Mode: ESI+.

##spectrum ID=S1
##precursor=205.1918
84.082|19.85 = C5H10N+ (C5H15NO2 lost)
112.112|11.75 = C7H14N+ (C3H11NO2 lost)
122.926|9.56
130.123|100.00 = C7H16NO+ (C3H9NO lost)
131.128|4.09
$$$$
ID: Tentatively 3-[4-(3-hydroxypropylamino)butylamino]propan-1-ol, OCCCNCCCCNCCCO (C10H24N2O2, [M+H]+). Likely class: Organonitrogen compounds. RT 0.2 min.
Possible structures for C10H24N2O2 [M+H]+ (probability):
- 3-[4-(3-hydroxypropylamino)butylamino]propan-1-ol, OCCCNCCCCNCCCO 68%
- something else 32%

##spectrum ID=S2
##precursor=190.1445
60.084|3.32
67.055|5.90 = C5H7+ (C4H13NO3 lost)
84.082|29.37 = C5H10N+ (C4H10O3 lost)
85.066|26.98 = C5H9O+ (C4H11NO2 lost)
85.085|3.67
86.069|4.54
95.051|4.41
100.076|12.08 = C5H10NO+ (C4H10O2 lost)
105.069|3.56
112.077|3.34
114.093|3.14
126.091|3.83
129.105|4.52
130.086|7.70 = C6H12NO2+ (C3H8O lost)
131.001|3.14
132.104|5.23
144.112|9.17
144.139|100.00 = C8H18NO+ (CH2O2 lost)
145.142|4.16
190.144|76.90 = C9H20NO3+ (precursor)
$$$$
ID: Likely formula C9H19NO3 ([M+H]+, ion C9H20NO3+). RT 0.2 min.

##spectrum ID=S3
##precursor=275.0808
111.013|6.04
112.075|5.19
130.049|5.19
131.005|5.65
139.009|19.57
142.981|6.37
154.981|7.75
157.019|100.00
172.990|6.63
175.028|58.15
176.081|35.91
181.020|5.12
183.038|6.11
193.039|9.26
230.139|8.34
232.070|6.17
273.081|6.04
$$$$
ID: Formula candidates: C9H15N4O4S+ (score 0.25, explains 83%). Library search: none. RT 0.5 min.

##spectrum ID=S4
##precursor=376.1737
86.096|1.71 = C5H12N+
112.083|1.60
120.081|4.34 = C8H10N+
131.003|2.09
131.049|1.83 = C9H7O+
138.057|2.25 = C7H8NO2+
144.083|3.88 = C10H10N+
145.084|1.60
147.045|2.73 = C9H7O2+
158.111|1.67
159.096|2.60
164.106|4.57 = C10H14NO+
166.123|1.99 = C10H16NO+
199.056|1.62 = C4H11N2O7+ (C11H15NO lost)
200.128|5.70 = C10H18NO3+ (C5H8N2O5 lost)
201.100|2.29
204.102|1.97 = C12H14NO2+ (C3H12N2O6 lost)
213.096|2.13
215.141|1.97 = C10H19N2O3+ (C5H7NO5 lost)
242.116|4.25
243.067|1.79 = C14H11O4+ (CH15N3O4 lost)
261.128|2.32
300.121|3.36 = C12H18N3O6+ (C3H8O2 lost)
319.136|17.11
320.141|2.04
331.149|4.11 = C14H23N2O7+ (CH3NO lost)
374.157|18.27
376.173|100.00 = C15H26N3O8+ (precursor)
$$$$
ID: Best ion formula, uncertain: C15H26N3O8+. The call may need more than this one scan. RT 2.4 min.

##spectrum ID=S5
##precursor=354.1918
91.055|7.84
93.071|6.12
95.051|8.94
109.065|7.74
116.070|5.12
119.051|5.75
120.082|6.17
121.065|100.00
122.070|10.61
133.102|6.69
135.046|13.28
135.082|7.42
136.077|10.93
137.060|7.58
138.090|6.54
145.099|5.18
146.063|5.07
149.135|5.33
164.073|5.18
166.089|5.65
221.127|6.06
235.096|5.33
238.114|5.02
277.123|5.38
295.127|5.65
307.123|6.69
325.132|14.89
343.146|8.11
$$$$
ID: Small ions: 135.082 C9H11O+, 133.102 C10H13+, 120.082 C8H10N+, 93.071 C7H9+, 91.055 C7H7+. No confident formula. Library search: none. RT 2.4 min.

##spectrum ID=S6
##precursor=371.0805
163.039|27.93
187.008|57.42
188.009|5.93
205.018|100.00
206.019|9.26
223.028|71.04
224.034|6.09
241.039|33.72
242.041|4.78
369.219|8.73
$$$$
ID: Formula candidates: C17H15N4O4S+ (score 0.21, explains 91%). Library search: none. RT 2.6 min.

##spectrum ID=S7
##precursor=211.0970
79.054|3.52
91.055|3.56
95.051|3.11
103.057|3.04
121.066|11.94 = C8H9O+ (C3H6O3 lost)
123.044|100.00 = C7H7O2+ (C4H8O2 lost)
124.048|6.77
147.082|3.20
149.060|51.17 = C9H9O2+ (C2H6O2 lost)
150.066|3.96
165.091|15.76 = C10H13O2+ (CH2O2 lost)
$$$$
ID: Tentatively O=C(O)CCCCc1cc(O)cc(O)c1 (C11H14O4, [M+H]+). RT 2.6 min.
Possible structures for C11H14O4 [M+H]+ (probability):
- O=C(O)CCCCc1cc(O)cc(O)c1 58%
- 5-34DiHydroxyPhenylValeric acid, O=C(O)CCCCc1ccc(O)c(O)c1 6%
- something else 36%

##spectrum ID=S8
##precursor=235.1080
91.056|4.13
116.051|7.49 = C8H6N+ (C4H9NO3 lost)
117.055|3.63
118.065|24.35 = C8H8N+ (C4H7NO3 lost)
119.085|3.04
120.082|9.59 = C8H10N+ (C4H5NO3 lost)
129.070|4.82 = C10H9+ (C2H6N2O3 lost)
131.072|3.23
145.077|27.59 = C9H9N2+ (C3H6O3 lost)
146.086|10.15
147.052|4.17
147.092|66.50 = C9H11N2+ (C3H4O3 lost)
148.095|8.14
161.070|5.22
161.108|31.91 = C10H13N2+ (C2H2O3 lost)
164.072|14.26 = C9H10NO2+ (C3H5NO lost)
173.071|61.04 = C10H9N2O+ (C2H6O2 lost)
174.077|11.18
189.102|33.20 = C11H13N2O+ (CH2O2 lost)
191.082|100.00 = C10H11N2O2+ (C2H4O lost)
192.085|8.45
202.076|3.63
217.098|45.14 = C12H13N2O2+ (H2O lost)
235.107|9.45 = C12H15N2O3+ (precursor)
$$$$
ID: Tentatively 4-(2-hydroxyethyl)-6,7-dimethyl-1H-quinoxaline-2,3-dione, Cc1cc2[nH]c(=O)c(=O)n(CCO)c2cc1C (C12H14N2O3, [M+H]+). RT 2.6 min.
Possible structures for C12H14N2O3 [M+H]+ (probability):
- 4-(2-hydroxyethyl)-6,7-dimethyl-1H-quinoxaline-2,3-dione, Cc1cc2[nH]c(=O)c(=O)n(CCO)c2cc1C 57%
- something else 43%

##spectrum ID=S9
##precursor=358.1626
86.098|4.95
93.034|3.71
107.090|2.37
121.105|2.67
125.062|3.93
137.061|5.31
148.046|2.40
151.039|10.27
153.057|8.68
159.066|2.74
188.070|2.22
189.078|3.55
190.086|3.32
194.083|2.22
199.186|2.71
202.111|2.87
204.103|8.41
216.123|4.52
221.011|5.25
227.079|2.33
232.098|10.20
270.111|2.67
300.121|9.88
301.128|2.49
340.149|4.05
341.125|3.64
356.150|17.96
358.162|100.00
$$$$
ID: Small ions: 86.098 C5H12N+. Possible markers: 86.098 (leucine or isoleucine immonium). Formula candidates: C18H25NNaO5+ (score 0.09, explains 79%). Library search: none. RT 2.6 min.

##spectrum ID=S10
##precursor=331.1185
84.082|9.62
91.056|15.92
102.092|8.06
121.066|55.03 = C8H9O+
122.070|10.33
123.044|52.39 = C7H7O2+
123.119|9.83
131.049|12.73 = C9H7O+
145.050|21.64 = C6H9O4+ (C12H10O2 lost)
149.060|100.00 = C9H9O2+ (C9H10O4 lost)
150.065|10.19
151.076|8.34 = C9H11O2+ (C9H8O4 lost)
161.060|32.40 = C10H9O2+ (C8H10O4 lost)
163.077|10.68
164.068|7.85
165.056|13.01 = C9H9O3+ (C9H10O3 lost)
172.112|14.56
177.097|9.83
181.064|11.81
184.133|8.84
191.056|11.04 = C7H11O6+ (C11H8 lost)
202.107|18.96
216.124|14.36
255.121|8.56
256.076|10.47
295.097|10.11 = C18H15O4+ (2 H2O lost)
299.095|13.01 = C17H15O5+ (CH4O lost)
329.154|28.64
$$$$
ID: Likely formula C18H18O6 ([M+H]+, ion C18H19O6+). RT 2.6 min.
Possible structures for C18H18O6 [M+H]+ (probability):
- Americanol A, OCC=Cc1ccc2c(c1)OC(CO)C(c1ccc(O)c(O)c1)O2 20%
- 3,4-bis[(3,4-dihydroxyphenyl)methyl]oxolan-2-one, O=C1OCC(Cc2ccc(O)c(O)c2)C1Cc1ccc(O)c(O)c1 3%
- something else 77%

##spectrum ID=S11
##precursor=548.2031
130.999|6.79 = C4H3O5+
136.077|100.00 = C8H10NO+
180.101|9.48 = C10H14NO2+
193.120|6.86 = C7H17N2O4+
254.121|7.92
269.128|87.40 = C16H17N2O2+
270.124|7.78 = C15H16N3O2+
289.053|7.28
295.092|18.53 = C13H15N2O6+
298.105|11.53 = C12H16N3O6+
311.139|33.18 = C18H19N2O3+
312.143|10.11
313.170|7.64 = C22H21N2+
315.137|55.71
316.139|8.63
335.114|7.14 = C17H19O7+
339.133|13.16
357.144|67.19 = C19H21N2O5+ (C10H9NO3 lost)
358.149|16.55
385.139|42.43 = C20H21N2O6+ (C9H9NO2 lost)
433.177|7.78 = C25H25N2O5+ (C4H5NO3 lost)
434.178|14.64
461.170|21.01 = C26H25N2O6+ (C3H5NO2 lost)
530.186|7.43
545.282|71.58
545.786|38.89
546.294|18.32
548.210|8.42 = C29H30N3O8+ (precursor)
$$$$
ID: Best ion formula, uncertain: C29H30N3O8+. RT 2.7 min.
Possible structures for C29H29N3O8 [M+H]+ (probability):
- CC(=O)NC1Cc2ccc(cc2)Oc2cc(ccc2O)CC(C(=O)O)N=C(O)C(Cc2ccc(O)cc2)N=C1O 23%
- CC(=O)NC1Cc2cccc(c2)Oc2cc(ccc2O)CC(C(=O)O)NC(=O)C(Cc2ccc(O)cc2)NC1=O 17%
- something else 60%

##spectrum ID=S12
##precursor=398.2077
115.958|9.94
137.060|10.17 = C8H9O2+
138.091|13.32 = C8H12NO+
147.044|10.54 = C9H7O2+
196.075|8.17 = C13H10NO+
198.095|9.67
199.087|22.45 = C12H11N2O+ (C10H17NO3 lost)
201.106|12.59
213.102|13.68 = C13H13N2O+ (C9H15NO3 lost)
217.110|12.13
227.058|7.12
241.096|10.54 = C14H13N2O2+ (C8H15NO2 lost)
255.116|10.86 = C20H15+ (C2H13N3O4 lost)
259.106|38.33
260.114|14.69
261.130|9.08 = C19H17O+ (C3H11N3O3 lost)
272.122|7.16
273.123|26.59 = C15H17N2O3+ (C7H11NO lost)
311.144|6.84
324.147|7.25
353.189|11.08 = C21H25N2O3+ (CH3NO lost)
354.194|21.67
363.168|10.72
377.281|6.93
381.183|32.40 = C22H25N2O4+ (NH3 lost)
382.183|11.45
396.244|6.84
398.207|100.00 = C22H28N3O4+ (precursor)
$$$$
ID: Best ion formula, uncertain: C22H28N3O4+. RT 2.7 min.

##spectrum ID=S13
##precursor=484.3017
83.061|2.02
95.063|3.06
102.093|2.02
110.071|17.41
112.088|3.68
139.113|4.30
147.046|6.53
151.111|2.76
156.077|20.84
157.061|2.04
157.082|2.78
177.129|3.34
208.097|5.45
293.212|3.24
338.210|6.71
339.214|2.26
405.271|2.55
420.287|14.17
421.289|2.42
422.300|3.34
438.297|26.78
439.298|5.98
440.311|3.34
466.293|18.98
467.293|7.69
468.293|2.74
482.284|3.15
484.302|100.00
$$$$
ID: Neutral losses: H2O to 466.293, CH2O2 to 438.297, CH2O2 + H2O to 420.287. Formula candidates: C24H42N3O7+ (score 0.69, explains 88%). The first would be C24H41N3O7 as [M+H]+. Under C24H42N3O7+: fragment formulas: 466.293 C24H40N3O6+, 440.311 C23H42N3O5+, 438.297 C23H40N3O5+, 422.300 C23H40N3O4+, 420.287 C23H38N3O4+, 338.210 C17H28N3O4+, 293.212 C18H29O3+, 208.097 C11H14NO3+, 177.129 C12H17O+, 157.061 C6H9N2O3+, 156.077 C6H10N3O2+, 147.046 C9H7O2+, 139.113 C9H15O+, 112.088 C5H10N3+, 110.071 C5H8N3+, 102.093 C5H12NO+, 83.061 C4H7N2+. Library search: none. RT 2.8 min.

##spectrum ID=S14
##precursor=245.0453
93.069|3.52
95.090|3.69
103.053|3.37
115.055|8.57 = C9H7+ (C4H2O5 lost)
117.070|14.03
119.084|3.42
121.102|3.85
127.054|9.02 = C10H7+ (C3H2O5 lost)
128.059|4.72
131.051|3.89
145.065|10.63 = C10H9O+ (C3O4 lost)
147.044|6.59 = C9H7O2+ (C4H2O3 lost)
155.054|26.98
156.060|3.42
173.060|100.00 = C11H9O2+ (C2O3 lost)
174.064|12.66
183.046|11.51 = C12H7O2+ (CH2O3 lost)
184.052|17.38
185.056|3.62
187.042|3.02
199.040|15.60 = C12H7O3+ (CH2O2 lost)
200.046|14.07
201.056|25.98 = C12H9O3+ (CO2 lost)
217.047|3.24
227.035|3.47
245.044|21.81 = C13H9O5+ (precursor)
$$$$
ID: [M+H]+ of C13H8O5; a weak lead is Urolithin C, O=c1oc2cc(O)ccc2c2cc(O)c(O)cc12 or something close to it. RT 2.8 min.
Possible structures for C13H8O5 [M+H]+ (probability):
- Urolithin C, O=c1oc2cc(O)ccc2c2cc(O)c(O)cc12 25%
- urolithin M7, O=c1oc2cc(O)ccc2c2c(O)cc(O)cc12 22%
- 1,3,8-trihydroxybenzo[c]chromen-6-one, O=c1oc2cc(O)cc(O)c2c2ccc(O)cc12 14%
- something else 39%

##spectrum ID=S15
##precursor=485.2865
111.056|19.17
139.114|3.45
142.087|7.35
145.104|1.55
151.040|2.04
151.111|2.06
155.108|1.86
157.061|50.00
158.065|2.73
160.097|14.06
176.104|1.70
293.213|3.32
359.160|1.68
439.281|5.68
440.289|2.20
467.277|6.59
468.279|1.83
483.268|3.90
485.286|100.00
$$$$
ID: Neutral losses: H2O to 467.277, CH2O2 to 439.281. Small ions: 111.056 C5H7N2O+. No confident formula. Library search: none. RT 2.9 min.

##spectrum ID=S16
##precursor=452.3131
91.054|4.35 = C7H7+
93.068|5.36
95.086|5.65 = C7H11+
97.102|5.33 = C7H13+
110.072|33.06 = C5H8N3+
121.102|5.75
125.096|5.88 = C8H13O+
133.064|4.65
147.117|5.72 = C11H15+
151.038|7.64
156.077|25.42 = C6H10N3O2+
157.102|6.01 = C12H13+
159.119|6.99
187.149|4.68 = C14H19+
199.148|7.31 = C15H19+
201.166|5.36 = C15H21+
213.164|6.30 = C16H21+
251.181|5.36
279.063|4.42
365.279|5.07 = C21H37N2O3+ (C3H5NO2 lost)
381.281|4.52
399.289|5.46
406.308|23.11 = C23H40N3O3+ (CH2O2 lost)
407.312|9.84
408.319|5.69
450.240|5.17
450.293|5.91
452.312|100.00 = C24H42N3O5+ (precursor)
$$$$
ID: Likely formula C24H41N3O5 ([M+H]+, ion C24H42N3O5+). Likely class: Carboxylic acids and derivatives. This scan alone may not settle the call. RT 3.0 min.
Possible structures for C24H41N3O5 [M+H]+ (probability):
- O=C(O)CCCCCCCCCCCCCCCCC(=O)NC(Cc1cnc[nH]1)C(=O)O (in silico) 11%
- O=C(CCCCCCCC1OC1CCCCCCCCO)NC(Cc1cnc[nH]1)C(=O)O (in silico) 4%
- something else 85%

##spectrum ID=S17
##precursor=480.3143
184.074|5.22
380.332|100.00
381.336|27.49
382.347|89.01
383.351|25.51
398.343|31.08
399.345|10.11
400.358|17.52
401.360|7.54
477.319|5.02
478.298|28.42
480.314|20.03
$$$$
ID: Neutral losses: SO3 to 400.358. Formula candidates: C27H46NO4S+ (score 0.71, explains 74%). The first would be C27H45NO4S as [M+H]+. Under C27H46NO4S+: main product ions: 400.358 C27H46NO+, 398.343 C27H44NO+, 382.347 C27H44N+, 380.332 C27H42N+. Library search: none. RT 3.1 min.

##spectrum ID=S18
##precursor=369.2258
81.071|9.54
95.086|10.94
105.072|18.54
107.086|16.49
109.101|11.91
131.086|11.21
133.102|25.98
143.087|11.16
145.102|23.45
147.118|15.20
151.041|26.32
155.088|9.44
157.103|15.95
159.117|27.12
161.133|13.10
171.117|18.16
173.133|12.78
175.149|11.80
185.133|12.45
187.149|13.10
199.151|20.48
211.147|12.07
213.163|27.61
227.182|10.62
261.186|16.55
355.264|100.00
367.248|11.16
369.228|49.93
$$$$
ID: Small ions: 161.133 C12H17+, 159.117 C12H15+, 157.103 C12H13+, 147.118 C11H15+, 145.102 C11H13+, 133.102 C10H13+, 131.086 C10H11+, 107.086 C8H11+, 95.086 C7H11+, 81.071 C6H9+. No confident formula. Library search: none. RT 3.1 min.

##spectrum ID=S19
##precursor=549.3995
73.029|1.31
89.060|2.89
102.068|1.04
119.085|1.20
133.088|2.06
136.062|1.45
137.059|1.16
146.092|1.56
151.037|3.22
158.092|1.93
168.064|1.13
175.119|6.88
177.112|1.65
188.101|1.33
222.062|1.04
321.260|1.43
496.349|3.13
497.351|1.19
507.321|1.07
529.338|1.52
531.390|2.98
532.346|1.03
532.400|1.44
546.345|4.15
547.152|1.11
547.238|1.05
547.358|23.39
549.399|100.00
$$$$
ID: Neutral losses: H2O to 531.390. Small ions: 89.060 C4H9O2+, 73.029 C3H5O2+. No confident formula. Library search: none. RT 3.2 min.
